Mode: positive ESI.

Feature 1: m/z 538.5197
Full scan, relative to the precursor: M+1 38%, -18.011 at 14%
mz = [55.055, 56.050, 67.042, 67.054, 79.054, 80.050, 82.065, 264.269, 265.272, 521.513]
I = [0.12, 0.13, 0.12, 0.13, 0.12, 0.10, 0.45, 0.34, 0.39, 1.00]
ion = ["C4H7+", "C3H6N+", "", "C5H7+", "C6H7+", "C5H6N+", "C5H8N+", "C18H34N+", "", ""]
Assignment: Ion formula C34H68NO3+; adduct and structure open. Class: Sphingolipids. Retention time: 56 s. Collision energy 53.

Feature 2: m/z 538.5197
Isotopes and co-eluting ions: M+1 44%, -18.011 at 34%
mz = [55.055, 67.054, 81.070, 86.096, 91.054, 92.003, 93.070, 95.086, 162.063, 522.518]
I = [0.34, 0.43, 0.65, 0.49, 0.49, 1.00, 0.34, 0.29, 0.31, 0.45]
ion = ["C4H7+", "C5H7+", "C6H9+", "C5H12N+", "C7H7+", "", "C7H9+", "C7H11+", "", ""]
Assignment: Ion formula C34H68NO3+; adduct and structure open. A better scan would help confirm this. Retention time: 59 s. Collision energy 53.

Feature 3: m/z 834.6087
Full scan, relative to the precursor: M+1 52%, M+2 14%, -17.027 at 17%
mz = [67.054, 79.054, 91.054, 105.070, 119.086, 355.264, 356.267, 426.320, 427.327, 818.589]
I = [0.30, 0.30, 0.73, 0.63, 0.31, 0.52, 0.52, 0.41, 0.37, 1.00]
ion = ["C5H7+", "C6H7+", "C7H7+", "C8H9+", "C9H11+", "C24H35O2+", "", "", "", ""]
Assignment: Ion formula C48H84NO10+; adduct and structure open. Class: Steroids and steroid derivatives. This ion alone may not settle the call. Retention time: 63 s. Collision energy 53.

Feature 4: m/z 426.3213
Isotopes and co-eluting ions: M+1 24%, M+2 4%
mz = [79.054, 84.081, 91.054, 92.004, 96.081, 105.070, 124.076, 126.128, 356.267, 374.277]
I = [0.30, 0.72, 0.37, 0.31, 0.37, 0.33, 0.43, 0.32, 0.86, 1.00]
ion = ["C6H7+", "", "C7H7+", "", "", "C8H9+", "", "", "", ""]
Assignment: Ion formula C24H44NO5+; adduct and structure open. A better scan would help confirm this. Retention time: 64 s. Collision energy 53.

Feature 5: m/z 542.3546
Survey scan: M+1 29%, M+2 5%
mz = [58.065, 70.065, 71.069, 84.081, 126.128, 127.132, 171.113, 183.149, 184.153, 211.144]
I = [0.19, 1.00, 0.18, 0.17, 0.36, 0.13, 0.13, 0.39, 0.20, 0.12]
ion = ["C3H8N+", "C4H8N+", "", "C5H10N+", "C8H16N+", "", "C8H15N2O2+", "C10H19N2O+", "", "C11H19N2O2+"]
Assignment: Likely formula C26H47N5O7 ([M+H]+, ion C26H48N5O7+). Retention time: 67 s. Collision energy 53.

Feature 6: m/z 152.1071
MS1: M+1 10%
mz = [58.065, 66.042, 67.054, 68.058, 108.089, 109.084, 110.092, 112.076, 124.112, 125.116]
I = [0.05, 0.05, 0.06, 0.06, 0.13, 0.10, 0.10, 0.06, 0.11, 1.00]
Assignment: Ion formula C9H14NO+; adduct and structure open. A better scan would help confirm this. Much of the strong signal is not assigned to this ion. Retention time: 70 s. Collision energy 53.

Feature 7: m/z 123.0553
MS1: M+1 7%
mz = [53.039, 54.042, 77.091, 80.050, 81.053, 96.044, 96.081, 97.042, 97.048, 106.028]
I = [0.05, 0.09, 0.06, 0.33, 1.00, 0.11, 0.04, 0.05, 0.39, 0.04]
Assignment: Ion formula C6H7N2O+; adduct and structure open. Much of the strong signal is not assigned to this ion. Retention time: 73 s. Collision energy 53.

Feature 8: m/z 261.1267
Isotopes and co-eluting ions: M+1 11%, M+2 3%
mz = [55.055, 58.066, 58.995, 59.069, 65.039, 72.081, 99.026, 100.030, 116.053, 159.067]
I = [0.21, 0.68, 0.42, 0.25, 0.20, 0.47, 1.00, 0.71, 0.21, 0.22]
ion = ["C4H7+", "C3H8N+", "C2H3S+", "", "C5H5+", "C4H10N+", "C5H7S+", "", "C5H10NS+", ""]
Assignment: Likely formula C11H20N2O3S ([M+H]+, ion C11H21N2O3S+). Class: Carboxylic acids and derivatives. Retention time: 80 s. Collision energy 53.
Chance of each structure for C11H20N2O3S [M+H]+: CC(C)C(NC(=O)C1CSC(C)(C)N1)C(=O)O (in silico) (19%) | not listed (81%)

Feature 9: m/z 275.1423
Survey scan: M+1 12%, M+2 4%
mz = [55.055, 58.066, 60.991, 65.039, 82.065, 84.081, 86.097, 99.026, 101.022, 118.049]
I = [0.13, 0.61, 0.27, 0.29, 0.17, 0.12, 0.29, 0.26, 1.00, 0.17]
ion = ["C4H7+", "C3H8N+", "", "C5H5+", "C5H8N+", "C5H10N+", "C5H12N+", "C5H7S+", "", ""]
Assignment: Likely formula C12H22N2O3S ([M+H]+, ion C12H23N2O3S+). Class: Carboxylic acids and derivatives. A better scan would help confirm this. Retention time: 80 s. Collision energy 53.
Chance of each structure for C12H22N2O3S [M+H]+: CCC(C)C(NC(=O)C1CSC(C)(C)N1)C(=O)O (in silico) (10%) | CC(C)CC(NC(=O)C1CSC(C)(C)N1)C(=O)O (in silico) (5%) | not listed (85%)

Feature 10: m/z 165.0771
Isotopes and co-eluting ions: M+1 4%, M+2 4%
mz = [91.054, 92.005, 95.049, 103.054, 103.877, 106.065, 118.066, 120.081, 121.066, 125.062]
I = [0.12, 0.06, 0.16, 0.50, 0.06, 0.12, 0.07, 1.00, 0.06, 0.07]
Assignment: Tentative composition C7H9N4O+. A better scan would help confirm this. Much of the strong signal is not assigned to this ion. Retention time: 87 s. Collision energy 53.

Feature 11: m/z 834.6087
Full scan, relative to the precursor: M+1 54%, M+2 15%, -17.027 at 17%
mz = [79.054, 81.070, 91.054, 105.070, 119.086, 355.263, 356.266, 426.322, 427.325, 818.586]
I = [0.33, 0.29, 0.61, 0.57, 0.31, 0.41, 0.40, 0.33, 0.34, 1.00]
ion = ["C6H7+", "C6H9+", "C7H7+", "C8H9+", "C9H11+", "C24H35O2+", "", "C24H44NO5+", "C31H41N+•", ""]
Assignment: Ion formula C48H84NO10+; adduct and structure open. Class: Steroids and steroid derivatives. This ion alone may not settle the call. Retention time: 93 s. Collision energy 53.

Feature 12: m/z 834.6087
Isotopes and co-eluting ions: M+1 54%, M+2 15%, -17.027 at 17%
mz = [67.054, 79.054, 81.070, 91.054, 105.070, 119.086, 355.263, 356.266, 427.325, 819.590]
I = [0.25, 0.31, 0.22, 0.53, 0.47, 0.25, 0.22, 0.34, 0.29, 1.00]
ion = ["C5H7+", "C6H7+", "C6H9+", "C7H7+", "C8H9+", "C9H11+", "C24H35O2+", "", "C31H41N+•", ""]
Assignment: Ion formula C48H84NO10+; adduct and structure open. This ion alone may not settle the call. Retention time: 93 s. Collision energy 53.

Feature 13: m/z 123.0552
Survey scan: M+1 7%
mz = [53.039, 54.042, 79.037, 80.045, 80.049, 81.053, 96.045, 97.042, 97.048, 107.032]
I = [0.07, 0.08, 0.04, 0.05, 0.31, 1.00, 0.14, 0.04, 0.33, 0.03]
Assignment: Ion formula C6H7N2O+; adduct and structure open. Much of the strong signal is not assigned to this ion. Retention time: 96 s. Collision energy 53.

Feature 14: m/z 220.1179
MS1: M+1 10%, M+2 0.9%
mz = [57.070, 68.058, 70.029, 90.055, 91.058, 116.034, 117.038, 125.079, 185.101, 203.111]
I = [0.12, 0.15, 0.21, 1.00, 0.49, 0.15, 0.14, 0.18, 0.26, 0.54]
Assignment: [M+H]+ of C9H17NO5, probably pantothenic acid, CC(C)(CO)C(O)C(=O)NCCC(=O)O. Retention time: 103 s. Collision energy 53.

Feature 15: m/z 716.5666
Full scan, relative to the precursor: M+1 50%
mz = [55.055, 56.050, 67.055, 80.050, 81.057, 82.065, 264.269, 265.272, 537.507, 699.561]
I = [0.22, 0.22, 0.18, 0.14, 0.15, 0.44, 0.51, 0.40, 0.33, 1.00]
ion = ["C4H7+", "C3H6N+", "C5H7+", "C5H6N+", "", "C5H8N+", "C18H34N+", "", "", ""]
Assignment: Tentative composition C40H78NO9+. Class: Sphingolipids. Retention time: 106 s. Collision energy 53.

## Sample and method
Source: Mus musculus
Instrument: Thermo Q Exactive Orbitrap
Study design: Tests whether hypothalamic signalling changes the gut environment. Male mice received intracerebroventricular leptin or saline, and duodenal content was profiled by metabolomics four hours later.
Treatment: intracerebroventricular leptin
Time: 4 h after injection
Material: duodenum intestinal content
Dose: 3 µg per mouse
Sample metadata: treatment group: Leptin
Title: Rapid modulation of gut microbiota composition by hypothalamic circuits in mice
